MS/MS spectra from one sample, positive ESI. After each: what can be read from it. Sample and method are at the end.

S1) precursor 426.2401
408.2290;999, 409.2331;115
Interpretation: Precursor loses H2O to 408.2290. Likely formula C23H36ClNO4 ([M+H]+, ion C23H37ClNO4+). RT = 5.4 min.
Structure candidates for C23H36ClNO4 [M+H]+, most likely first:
0.45 CC(=CCC1CCCC2(CCCC2C(C)C=CC(O)C=C(Cl)CCO)N1)C(=O)O
0.55 other

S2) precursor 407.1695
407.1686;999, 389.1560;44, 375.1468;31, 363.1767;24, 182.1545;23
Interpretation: The ion is C21H27O8+. This scan alone may not settle the call. RT = 5.6 min

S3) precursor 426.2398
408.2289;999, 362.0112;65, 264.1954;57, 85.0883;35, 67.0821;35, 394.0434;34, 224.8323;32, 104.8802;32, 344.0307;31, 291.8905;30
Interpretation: Likely formula C23H36ClNO4 ([M+H]+, ion C23H37ClNO4+). This scan alone may not settle the call. RT = 5.7 min.
Structure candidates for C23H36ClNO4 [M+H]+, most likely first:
0.32 CC(=CCC1CCCC2(CCCC2C(C)C=CC(O)C=C(Cl)CCO)N1)C(=O)O
0.68 other

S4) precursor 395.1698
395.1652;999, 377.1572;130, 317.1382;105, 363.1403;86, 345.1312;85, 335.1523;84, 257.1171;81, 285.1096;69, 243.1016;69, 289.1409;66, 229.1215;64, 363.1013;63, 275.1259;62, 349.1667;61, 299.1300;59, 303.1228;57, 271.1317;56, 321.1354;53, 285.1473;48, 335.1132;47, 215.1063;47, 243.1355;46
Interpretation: Precursor loses H2O to 377.1572, C6H12O6 to 215.1063. No confident formula. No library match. RT = 5.8 min

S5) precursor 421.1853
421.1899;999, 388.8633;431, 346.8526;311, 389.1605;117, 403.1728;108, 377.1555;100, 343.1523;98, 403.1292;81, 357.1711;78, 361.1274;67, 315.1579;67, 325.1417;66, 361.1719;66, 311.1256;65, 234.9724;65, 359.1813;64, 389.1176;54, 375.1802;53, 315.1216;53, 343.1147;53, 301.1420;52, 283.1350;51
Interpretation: Precursor loses H2O to 403.1728. No confident formula. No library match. RT = 5.8 min

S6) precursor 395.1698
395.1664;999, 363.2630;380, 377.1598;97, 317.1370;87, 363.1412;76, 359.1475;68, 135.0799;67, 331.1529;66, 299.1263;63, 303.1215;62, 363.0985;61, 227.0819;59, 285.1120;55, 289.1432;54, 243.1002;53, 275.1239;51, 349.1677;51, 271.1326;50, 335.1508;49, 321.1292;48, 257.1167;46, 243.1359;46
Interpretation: Precursor loses CH4O to 363.1412, 2 H2O to 359.1475, CH2O2 + H2O to 331.1529. Likely formula C20H26O8 ([M+H]+, ion C20H27O8+). RT = 5.9 min

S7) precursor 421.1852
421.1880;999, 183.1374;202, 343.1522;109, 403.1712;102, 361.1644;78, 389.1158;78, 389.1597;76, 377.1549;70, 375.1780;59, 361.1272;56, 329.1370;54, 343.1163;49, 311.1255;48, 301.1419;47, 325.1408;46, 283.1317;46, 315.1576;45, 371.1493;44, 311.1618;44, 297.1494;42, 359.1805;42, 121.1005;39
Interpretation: Precursor loses CH2O2 to 375.1780. By mass alone: 121.1005 C9H13+. No confident formula. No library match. RT = 6.1 min

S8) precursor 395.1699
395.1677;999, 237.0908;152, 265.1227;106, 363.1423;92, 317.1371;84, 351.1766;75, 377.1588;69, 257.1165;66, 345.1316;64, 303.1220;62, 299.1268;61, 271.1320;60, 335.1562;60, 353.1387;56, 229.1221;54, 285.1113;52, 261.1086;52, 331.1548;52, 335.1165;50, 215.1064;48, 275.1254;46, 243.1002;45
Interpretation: Precursor loses H2O to 377.1588, CH4O to 363.1423, C6H12O6 to 215.1064. Peaks explained: 363.1423 C19H23O7+, 317.1371 C18H21O5+. Likely formula C20H26O8 ([M+H]+, ion C20H27O8+). RT = 6.1 min

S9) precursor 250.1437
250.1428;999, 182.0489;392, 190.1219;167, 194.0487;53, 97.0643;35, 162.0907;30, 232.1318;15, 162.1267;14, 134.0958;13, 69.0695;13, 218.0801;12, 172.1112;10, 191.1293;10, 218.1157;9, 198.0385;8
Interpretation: Precursor loses C2H4O2 to 190.1219. Assigned ions: 190.1219 C12H16NO+, 162.0907 C10H12NO+, 97.0643 C6H9O+. The ion is C14H20NO3+. RT = 6.3 min

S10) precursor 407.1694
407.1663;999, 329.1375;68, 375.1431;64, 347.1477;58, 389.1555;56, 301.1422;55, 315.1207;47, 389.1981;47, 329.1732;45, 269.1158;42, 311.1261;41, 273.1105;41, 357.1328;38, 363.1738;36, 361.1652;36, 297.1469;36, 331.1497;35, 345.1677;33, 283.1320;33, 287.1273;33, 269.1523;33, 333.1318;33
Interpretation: Precursor loses C2H4O2 to 347.1477. Fragment formulas: 375.1431 C20H23O7+, 329.1375 C19H21O5+. Likely formula C21H26O8 ([M+H]+, ion C21H27O8+). RT = 6.3 min

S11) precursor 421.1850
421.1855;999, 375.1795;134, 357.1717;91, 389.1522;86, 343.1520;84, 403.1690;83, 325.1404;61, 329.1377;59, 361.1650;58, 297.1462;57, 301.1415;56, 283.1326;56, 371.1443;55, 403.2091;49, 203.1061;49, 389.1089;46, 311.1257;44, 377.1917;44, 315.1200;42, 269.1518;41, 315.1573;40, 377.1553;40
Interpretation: Likely formula C22H28O8 ([M+H]+, ion C22H29O8+). This scan alone may not settle the call. RT = 6.5 min

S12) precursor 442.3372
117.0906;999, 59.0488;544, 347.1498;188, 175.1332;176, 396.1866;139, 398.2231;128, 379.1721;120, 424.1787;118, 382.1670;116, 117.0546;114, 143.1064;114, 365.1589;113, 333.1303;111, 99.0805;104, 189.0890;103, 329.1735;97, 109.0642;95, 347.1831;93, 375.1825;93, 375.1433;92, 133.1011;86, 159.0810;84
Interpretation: [M+NH4]+ of C21H44O8, probably PPG (7), CC(O)COC(C)COC(C)COC(C)COC(C)COC(C)COC(C)CO. Class: Organooxygen compounds. RT = 6.5 min.
Structure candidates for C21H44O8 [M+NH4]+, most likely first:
0.83 PPG (7), CC(O)COC(C)COC(C)COC(C)COC(C)COC(C)COC(C)CO
0.17 other

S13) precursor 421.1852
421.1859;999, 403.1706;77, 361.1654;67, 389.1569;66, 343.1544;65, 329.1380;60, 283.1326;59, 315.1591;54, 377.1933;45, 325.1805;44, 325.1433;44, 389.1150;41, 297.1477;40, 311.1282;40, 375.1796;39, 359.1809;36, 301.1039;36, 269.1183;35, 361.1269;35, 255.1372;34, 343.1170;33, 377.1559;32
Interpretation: Precursor loses CH4O to 389.1569, CO2 to 377.1933. Peaks explained: 389.1569 C21H25O7+, 377.1933 C21H29O6+, 297.1477 C19H21O3+, 283.1326 C18H19O3+. The ion is C22H29O8+. RT = 6.5 min

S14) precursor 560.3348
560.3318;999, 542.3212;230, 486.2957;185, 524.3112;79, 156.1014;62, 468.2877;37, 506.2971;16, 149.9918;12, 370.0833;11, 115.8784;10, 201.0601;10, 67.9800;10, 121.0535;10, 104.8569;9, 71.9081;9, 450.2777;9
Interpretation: Precursor loses H2O to 542.3212, 2 H2O to 524.3112. Ranked ion formulas (unconfirmed): C33H47NNaO5+ (78% of fragment height). Top candidate: [M+Na]+ of C33H47NO5. Assuming C33H47NNaO5+: main product ions: 542.3212 C33H45NNaO4+, 486.2957 C30H41NNaO3+, 468.2877 C32H38NO2+, 156.1014 C8H14NO2+. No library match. RT = 6.7 min

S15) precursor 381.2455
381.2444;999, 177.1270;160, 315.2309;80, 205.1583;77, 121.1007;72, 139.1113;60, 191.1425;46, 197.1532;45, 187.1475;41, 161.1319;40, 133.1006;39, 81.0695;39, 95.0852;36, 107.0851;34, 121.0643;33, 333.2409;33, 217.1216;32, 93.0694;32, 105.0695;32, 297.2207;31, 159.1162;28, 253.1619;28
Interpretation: Precursor loses CH4S to 333.2409. By mass alone: 161.1319 C12H17+, 139.1113 C9H15O+, 133.1006 C10H13+, 121.1007 C9H13+, 121.0643 C8H9O+, 107.0851 C8H11+, 95.0852 C7H11+, 81.0695 C6H9+. Ranked ion formulas (unconfirmed): C22H37O3S+ (100% of fragment height). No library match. RT = 6.9 min

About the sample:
Source given for the study: environmental samples
Mass spectrometer: LTQ Orbitrap Elite
Material: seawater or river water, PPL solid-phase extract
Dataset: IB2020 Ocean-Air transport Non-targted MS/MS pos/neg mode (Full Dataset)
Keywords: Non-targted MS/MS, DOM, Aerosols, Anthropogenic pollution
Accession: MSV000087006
